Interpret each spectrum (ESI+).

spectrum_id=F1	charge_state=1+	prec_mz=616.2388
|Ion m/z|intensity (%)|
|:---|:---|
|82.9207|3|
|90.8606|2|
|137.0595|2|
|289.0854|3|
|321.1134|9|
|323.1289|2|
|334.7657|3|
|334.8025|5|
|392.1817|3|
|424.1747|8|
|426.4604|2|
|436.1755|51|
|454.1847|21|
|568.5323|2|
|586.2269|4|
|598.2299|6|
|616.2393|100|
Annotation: Best ion formula, uncertain: C31H38NO12+. tR 3.8 min.
Peaks: 137.0595 C8H9O2+; 289.0854 C19H13O3+; 321.1134 C20H17O4+; 424.1747 C24H26NO6+; 436.1755 C25H26NO6+; 454.1847 C25H28NO7+; 586.2269 C30H36NO11+ (loss of CH2O); 598.2299 C31H36NO11+ (loss of H2O); 616.2393 C31H38NO12+ (precursor)

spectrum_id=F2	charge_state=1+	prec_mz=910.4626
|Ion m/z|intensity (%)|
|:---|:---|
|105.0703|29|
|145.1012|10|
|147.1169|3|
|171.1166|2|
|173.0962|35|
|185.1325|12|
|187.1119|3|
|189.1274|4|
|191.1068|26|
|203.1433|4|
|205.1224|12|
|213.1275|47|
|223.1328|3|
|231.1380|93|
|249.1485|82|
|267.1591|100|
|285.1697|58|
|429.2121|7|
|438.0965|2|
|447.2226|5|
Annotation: Best ion formula, uncertain: C42H72NO20+. Another ion of the same compound would help confirm this. tR 3.8 min.
Peaks: 105.0703 C8H9+; 145.1012 C11H13+; 173.0962 C12H13O+; 185.1325 C14H17+; 191.1068 C12H15O2+; 203.1433 C14H19O+; 205.1224 C13H17O2+; 213.1275 C15H17O+; 231.1380 C15H19O2+; 249.1485 C15H21O3+; 267.1591 C15H23O4+; 285.1697 C15H25O5+; 429.2121 C21H33O9+; 447.2226 C21H35O10+

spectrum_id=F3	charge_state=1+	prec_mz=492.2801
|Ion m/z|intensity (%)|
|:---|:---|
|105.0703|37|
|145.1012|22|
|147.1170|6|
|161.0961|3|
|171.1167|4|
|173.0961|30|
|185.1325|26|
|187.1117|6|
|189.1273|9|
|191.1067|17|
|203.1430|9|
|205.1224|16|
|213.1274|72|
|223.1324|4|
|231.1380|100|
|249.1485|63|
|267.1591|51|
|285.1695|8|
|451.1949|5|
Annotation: Best ion formula, uncertain: C23H42NO10+. tR 3.8 min.
Peaks: 105.0703 C8H9+; 145.1012 C11H13+; 147.1170 C11H15+; 173.0961 C12H13O+; 185.1325 C14H17+; 187.1117 C13H15O+; 189.1273 C13H17O+; 191.1067 C12H15O2+; 203.1430 C14H19O+; 205.1224 C13H17O2+; 213.1274 C15H17O+; 223.1324 C13H19O3+; 231.1380 C15H19O2+; 249.1485 C15H21O3+; 267.1591 C15H23O4+; 285.1695 C15H25O5+

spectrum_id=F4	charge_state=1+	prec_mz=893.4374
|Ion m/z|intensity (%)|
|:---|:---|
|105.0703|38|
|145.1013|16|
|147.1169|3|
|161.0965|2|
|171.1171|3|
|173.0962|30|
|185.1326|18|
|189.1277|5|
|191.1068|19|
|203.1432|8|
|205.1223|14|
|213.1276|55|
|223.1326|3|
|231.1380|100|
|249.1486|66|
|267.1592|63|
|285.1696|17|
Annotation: Best ion formula, uncertain: C42H69O20+. Likely class: Prenol lipids. tR 3.8 min.
Peaks: 105.0703 C8H9+; 145.1013 C11H13+; 173.0962 C12H13O+; 185.1326 C14H17+; 189.1277 C13H17O+; 191.1068 C12H15O2+; 203.1432 C14H19O+; 205.1223 C13H17O2+; 213.1276 C15H17O+; 231.1380 C15H19O2+; 249.1486 C15H21O3+; 267.1592 C15H23O4+; 285.1696 C15H25O5+

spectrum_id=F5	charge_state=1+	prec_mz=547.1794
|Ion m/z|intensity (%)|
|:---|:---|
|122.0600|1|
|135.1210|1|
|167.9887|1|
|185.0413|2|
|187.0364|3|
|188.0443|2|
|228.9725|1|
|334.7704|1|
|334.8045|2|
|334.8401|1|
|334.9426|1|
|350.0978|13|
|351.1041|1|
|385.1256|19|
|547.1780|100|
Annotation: [M+Na]+ of C25H32O12; a weak lead is COc1cc(C(O)C(CO)Oc2ccc(C=CCO)cc2OC2OC(CO)C(O)C(O)C2O)ccc1O or something close to it. tR 3.9 min.
Peaks: 185.0413 C6H10NaO5+; 187.0364 C9H8NaO3+; 350.0978 C15H19NaO8+•; 385.1256 C19H22NaO7+; 547.1780 C25H32NaO12+ (precursor)
Structure candidates for C25H32O12 [M+Na]+, most likely first: COc1cc(C(O)C(CO)Oc2ccc(C=CCO)cc2OC2OC(CO)C(O)C(O)C2O)ccc1O 16%; COc1cc(C(O)C(O)COc2ccc(C=COC3OC(CO)C(O)C(O)C3O)cc2OC)ccc1O 9%; not listed 75%

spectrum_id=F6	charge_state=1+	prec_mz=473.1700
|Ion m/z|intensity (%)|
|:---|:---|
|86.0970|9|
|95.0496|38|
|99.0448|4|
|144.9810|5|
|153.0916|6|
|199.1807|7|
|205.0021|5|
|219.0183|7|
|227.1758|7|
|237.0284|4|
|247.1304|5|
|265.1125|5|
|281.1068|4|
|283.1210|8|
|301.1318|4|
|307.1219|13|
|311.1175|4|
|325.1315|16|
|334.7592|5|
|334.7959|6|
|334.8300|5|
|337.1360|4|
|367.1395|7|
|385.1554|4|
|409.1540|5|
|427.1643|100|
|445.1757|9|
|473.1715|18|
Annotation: Ranked ion formulas (unconfirmed): C19H29N4O8S+ (score 0.14, explains 89%). Precursor loses CH2O2 to 427.1643. By mass alone: 95.0496 C6H7O+, 86.0970 C5H12N+. tR 3.9 min.

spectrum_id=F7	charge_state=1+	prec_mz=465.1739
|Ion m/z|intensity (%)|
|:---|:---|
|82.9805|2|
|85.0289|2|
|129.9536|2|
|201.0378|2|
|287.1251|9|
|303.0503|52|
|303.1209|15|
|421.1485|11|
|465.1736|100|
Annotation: Ion formula C21H30NaO10+; adduct and structure open. This scan alone may not settle the call. tR 3.9 min.

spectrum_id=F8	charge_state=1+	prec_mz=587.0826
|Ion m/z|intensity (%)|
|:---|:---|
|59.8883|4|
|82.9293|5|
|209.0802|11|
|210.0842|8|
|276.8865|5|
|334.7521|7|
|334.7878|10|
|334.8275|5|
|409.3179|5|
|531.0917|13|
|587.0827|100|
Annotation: Best ion formula, uncertain: C30H19O13+. tR 4.0 min.

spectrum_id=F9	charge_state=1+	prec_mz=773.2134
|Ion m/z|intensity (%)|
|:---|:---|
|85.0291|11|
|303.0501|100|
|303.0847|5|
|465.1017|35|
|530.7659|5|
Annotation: Ion C33H41O21+, likely [M+H]+ of C33H40O21; structure open. Likely class: Flavonoids. tR 4.0 min.
Peaks: 85.0291 C4H5O2+; 303.0501 C15H11O7+; 465.1017 C21H21O12+
Structure candidates for C33H40O21 [M+H]+, most likely first: CC1OC(OC2C(Oc3c(-c4ccc(O)c(O)c4)oc4cc(OC5OC(CO)C(O)C(O)C5O)cc(O)c4c3=O)OC(CO)C(O)C2O)C(O)C(O)C1O 8%; CC1OC(OCC2OC(Oc3c(-c4ccc(O)cc4)oc4cc(O)c(OC5OC(CO)C(O)C(O)C5O)c(O)c4c3=O)C(O)C(O)C2O)C(O)C(O)C1O 4%; CC1OC(OCC2OC(Oc3cc(O)c4c(=O)c(OC5OC(CO)C(O)C(O)C5O)c(-c5ccc(O)c(O)c5)oc4c3)C(O)C(O)C2O)C(O)C(O)C1O 3%; not listed 85%

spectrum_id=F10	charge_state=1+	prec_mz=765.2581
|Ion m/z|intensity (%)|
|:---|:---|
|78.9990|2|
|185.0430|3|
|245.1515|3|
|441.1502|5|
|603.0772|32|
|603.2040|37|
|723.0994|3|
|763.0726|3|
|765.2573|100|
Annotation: [M+Na]+ of C34H46O18; a weak lead is Eleutheroside E, COc1cc(C2OCC3C(c4cc(OC)c(OC5OC(CO)C(O)C(O)C5O)c(OC)c4)OCC23)cc(OC)c1OC1OC(CO)C(O)C(O)C1O or something close to it. Likely class: Lignan glycosides. tR 4.0 min.
Peaks: 185.0430 C6H10NaO5+; 245.1515 C14H22NaO2+; 441.1502 C22H26NaO8+; 603.2040 C28H36NaO13+; 765.2573 C34H46NaO18+ (precursor)
Structure candidates for C34H46O18 [M+Na]+, most likely first: Eleutheroside E, COc1cc(C2OCC3C(c4cc(OC)c(OC5OC(CO)C(O)C(O)C5O)c(OC)c4)OCC23)cc(OC)c1OC1OC(CO)C(O)C(O)C1O 60%; COc1cc(C2OCC3C(c4cc(OC)c(OC5OC(CO)C(O)C(O)C5O)c(OC)c4)OCC23)cc(CO)c1OC1OC(CO)C(O)C(O)C1O 11%; COc1cc(C2OCC3C(c4cc(OC)c(OC5OC(OC)C(O)C(O)C5O)c(OC)c4)OCC23)cc(OC)c1OC1OC(CO)C(O)C(O)C1O 4%; not listed 25%

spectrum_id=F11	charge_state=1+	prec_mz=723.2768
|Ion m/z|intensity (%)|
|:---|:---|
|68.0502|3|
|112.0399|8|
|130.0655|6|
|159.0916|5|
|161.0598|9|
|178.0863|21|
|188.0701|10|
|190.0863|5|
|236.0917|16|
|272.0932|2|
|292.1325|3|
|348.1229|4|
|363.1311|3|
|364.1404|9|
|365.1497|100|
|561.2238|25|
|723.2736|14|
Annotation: Ranked ion formulas (unconfirmed): C25H47N4O20+ (score 0.17, explains 93%). Precursor loses C6H10O5 to 561.2238. By mass alone: 130.0655 C9H8N+, 112.0399 C5H6NO2+. tR 4.0 min.

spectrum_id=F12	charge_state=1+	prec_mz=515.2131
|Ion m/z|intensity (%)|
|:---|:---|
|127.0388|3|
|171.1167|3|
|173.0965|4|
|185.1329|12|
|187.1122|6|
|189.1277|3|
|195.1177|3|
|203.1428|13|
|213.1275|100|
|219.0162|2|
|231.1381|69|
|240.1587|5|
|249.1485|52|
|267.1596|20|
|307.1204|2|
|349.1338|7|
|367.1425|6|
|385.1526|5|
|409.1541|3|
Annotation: Best ion formula, uncertain: C24H35O12+. Likely class: Prenol lipids. tR 4.1 min.
Peaks: 185.1329 C14H17+; 187.1122 C13H15O+; 203.1428 C14H19O+; 213.1275 C15H17O+; 231.1381 C15H19O2+; 249.1485 C15H21O3+; 267.1596 C15H23O4+; 349.1338 C11H25O12+

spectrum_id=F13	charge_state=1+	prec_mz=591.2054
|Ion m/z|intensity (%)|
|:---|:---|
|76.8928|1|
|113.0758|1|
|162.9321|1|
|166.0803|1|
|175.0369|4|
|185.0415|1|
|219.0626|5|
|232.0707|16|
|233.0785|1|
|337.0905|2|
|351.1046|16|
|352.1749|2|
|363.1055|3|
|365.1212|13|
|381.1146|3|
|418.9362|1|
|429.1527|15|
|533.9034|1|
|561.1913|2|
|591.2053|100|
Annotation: [M+Na]+ of C27H36O13; a weak lead is Citrusin B, COc1cc(C(O)C(CO)Oc2c(OC)cc(C=CCO)cc2OC)ccc1OC1OC(CO)C(O)C(O)C1O or something close to it. Likely class: Lignan glycosides. tR 4.1 min.
Peaks: 175.0369 C8H8NaO3+; 185.0415 C6H10NaO5+; 219.0626 C10H12NaO4+; 232.0707 C11H13NaO4+•; 233.0785 C11H14NaO4+; 351.1046 C15H20NaO8+; 363.1055 C16H20NaO8+; 365.1212 C16H22NaO8+; 381.1146 C16H22NaO9+; 429.1527 C21H26NaO8+; 591.2053 C27H36NaO13+ (precursor)
Structure candidates for C27H36O13 [M+Na]+, most likely first: Citrusin B, COc1cc(C(O)C(CO)Oc2c(OC)cc(C=CCO)cc2OC)ccc1OC1OC(CO)C(O)C(O)C1O 61%; not listed 39%

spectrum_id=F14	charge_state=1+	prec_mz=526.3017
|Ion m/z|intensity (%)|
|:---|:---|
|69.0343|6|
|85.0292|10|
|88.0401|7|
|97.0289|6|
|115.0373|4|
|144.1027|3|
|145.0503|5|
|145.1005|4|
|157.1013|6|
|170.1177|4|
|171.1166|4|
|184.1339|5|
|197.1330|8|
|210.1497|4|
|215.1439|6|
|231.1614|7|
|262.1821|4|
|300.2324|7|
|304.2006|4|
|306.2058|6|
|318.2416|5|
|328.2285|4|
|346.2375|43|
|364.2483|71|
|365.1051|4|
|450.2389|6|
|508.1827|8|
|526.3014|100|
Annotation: Best ion formula, uncertain: C27H44NO9+. tR 4.1 min.
Peaks: 69.0343 C4H5O+; 85.0292 C4H5O2+; 88.0401 C3H6NO2+; 97.0289 C5H5O2+; 144.1027 C7H14NO2+; 145.0503 C6H9O4+; 145.1005 C11H13+; 157.1013 C12H13+; 170.1177 C9H16NO2+; 171.1166 C13H15+; 184.1339 C10H18NO2+; 197.1330 C15H17+; 210.1497 C12H20NO2+; 215.1439 C15H19O+; 300.2324 C20H30NO+; 306.2058 C18H28NO3+; 318.2416 C20H32NO2+; 328.2285 C21H30NO2+; 346.2375 C21H32NO3+; 364.2483 C21H34NO4+; 526.3014 C27H44NO9+ (precursor)

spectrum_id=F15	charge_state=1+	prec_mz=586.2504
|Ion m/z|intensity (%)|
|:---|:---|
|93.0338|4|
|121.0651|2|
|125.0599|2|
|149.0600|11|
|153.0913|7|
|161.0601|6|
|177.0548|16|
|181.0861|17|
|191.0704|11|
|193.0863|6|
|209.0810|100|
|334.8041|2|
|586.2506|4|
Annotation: [M+NH4]+ of C27H36O13; a weak lead is Citrusin B, COc1cc(C(O)C(CO)Oc2c(OC)cc(C=CCO)cc2OC)ccc1OC1OC(CO)C(O)C(O)C1O or something close to it. tR 4.1 min.
Peaks: 93.0338 C6H5O+; 149.0600 C9H9O2+; 153.0913 C9H13O2+; 161.0601 C10H9O2+; 177.0548 C10H9O3+; 181.0861 C10H13O3+; 191.0704 C11H11O3+; 193.0863 C11H13O3+; 209.0810 C11H13O4+; 586.2506 C27H40NO13+ (precursor)
Structure candidates for C27H36O13 [M+NH4]+, most likely first: Citrusin B, COc1cc(C(O)C(CO)Oc2c(OC)cc(C=CCO)cc2OC)ccc1OC1OC(CO)C(O)C(O)C1O 30%; Guaiacylglycerol beta-sinapyl ether 7-O-glucoside, COc1cc(C(OC2OC(CO)C(O)C(O)C2O)C(CO)Oc2c(OC)cc(C=CCO)cc2OC)ccc1O 11%; COc1cc(C(O)C(CO)Oc2c(OC)cc(C=CCOC3OC(CO)C(O)C(O)C3O)cc2OC)ccc1O 3%; not listed 56%

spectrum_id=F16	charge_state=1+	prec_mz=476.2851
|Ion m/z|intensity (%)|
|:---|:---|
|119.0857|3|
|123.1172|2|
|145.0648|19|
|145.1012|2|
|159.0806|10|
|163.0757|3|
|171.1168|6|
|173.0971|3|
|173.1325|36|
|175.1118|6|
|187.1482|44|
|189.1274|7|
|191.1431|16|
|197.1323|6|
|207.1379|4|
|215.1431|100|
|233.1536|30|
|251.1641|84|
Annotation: Ion C23H42NO9+, likely [M+NH4]+ of C23H38O9; structure open. tR 4.2 min.
Peaks: 145.0648 C10H9O+; 159.0806 C11H11O+; 171.1168 C13H15+; 173.1325 C13H17+; 175.1118 C12H15O+; 187.1482 C14H19+; 189.1274 C13H17O+; 191.1431 C13H19O+; 197.1323 C15H17+; 215.1431 C15H19O+; 233.1536 C15H21O2+; 251.1641 C15H23O3+

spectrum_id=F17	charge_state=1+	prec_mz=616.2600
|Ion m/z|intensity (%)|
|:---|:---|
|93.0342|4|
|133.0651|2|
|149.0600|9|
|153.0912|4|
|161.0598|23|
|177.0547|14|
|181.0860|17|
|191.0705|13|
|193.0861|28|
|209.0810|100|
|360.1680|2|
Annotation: [M+NH4]+ of C28H38O14; a weak lead is COc1cc(C=CCO)cc(OC)c1OC(CO)C(O)c1cc(OC)c(OC2OC(CO)C(O)C(O)C2O)c(OC)c1 or something close to it. Likely class: Lignan glycosides. tR 4.3 min.
Peaks: 149.0600 C9H9O2+; 161.0598 C10H9O2+; 177.0547 C10H9O3+; 181.0860 C10H13O3+; 191.0705 C11H11O3+; 193.0861 C11H13O3+; 209.0810 C11H13O4+
Structure candidates for C28H38O14 [M+NH4]+, most likely first: COc1cc(C=CCO)cc(OC)c1OC(CO)C(O)c1cc(OC)c(OC2OC(CO)C(O)C(O)C2O)c(OC)c1 11%; COc1cc(C(O)C(COC2OC(CO)C(O)C(O)C2O)Oc2c(OC)cc(C=CCO)cc2OC)cc(OC)c1O 9%; COc1cc(C(O)C(CO)Oc2c(OC)cc(C=CCOC3OC(CO)C(O)C(O)C3O)cc2OC)cc(OC)c1O 4%; COc1cc(C(O)C(COC2C(O)OC(CO)C(O)C2O)Oc2c(OC)cc(C=CCO)cc2OC)cc(OC)c1O 3%; not listed 73%

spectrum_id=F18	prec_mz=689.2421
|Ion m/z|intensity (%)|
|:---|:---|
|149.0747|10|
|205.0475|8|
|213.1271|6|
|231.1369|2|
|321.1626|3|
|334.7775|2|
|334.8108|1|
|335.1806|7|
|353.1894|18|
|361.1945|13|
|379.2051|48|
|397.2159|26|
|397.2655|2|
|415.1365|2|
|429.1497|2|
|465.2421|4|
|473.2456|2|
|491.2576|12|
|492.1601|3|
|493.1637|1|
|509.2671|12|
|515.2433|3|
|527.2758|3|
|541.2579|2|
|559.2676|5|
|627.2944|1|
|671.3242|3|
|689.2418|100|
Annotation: Best ion formula, uncertain: C32H42NaO15+. This scan alone may not settle the call. tR 4.3 min.
Peaks: 205.0475 C9H10NaO4+; 213.1271 C15H17O+; 335.1806 C26H23+; 379.2051 C26H28NaO+; 397.2159 C26H30NaO2+; 415.1365 C20H24NaO8+; 515.2433 C30H36NaO6+; 689.2418 C32H42NaO15+ (precursor)

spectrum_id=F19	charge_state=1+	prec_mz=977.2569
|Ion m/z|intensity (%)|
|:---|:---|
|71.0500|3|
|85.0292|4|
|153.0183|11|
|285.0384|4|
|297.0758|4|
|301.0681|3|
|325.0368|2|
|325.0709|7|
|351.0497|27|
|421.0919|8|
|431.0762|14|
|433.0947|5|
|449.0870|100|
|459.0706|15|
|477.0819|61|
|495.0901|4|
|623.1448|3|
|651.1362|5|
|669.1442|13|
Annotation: Best ion formula, uncertain: C44H49O25+. tR 4.3 min.
Peaks: 153.0183 C7H5O4+; 325.0709 C18H13O6+; 351.0497 C19H11O7+; 421.0919 C23H17O8+; 431.0762 C24H15O8+; 449.0870 C24H17O9+; 459.0706 C25H15O9+; 477.0819 C25H17O10+; 651.1362 C32H27O15+; 669.1442 C32H29O16+

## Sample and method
Organism: Arnoglossum plantagineum
Mass spectrometer: Orbitrap Fusion
Material: flower
Setting: botanical garden, adult live plants
Title: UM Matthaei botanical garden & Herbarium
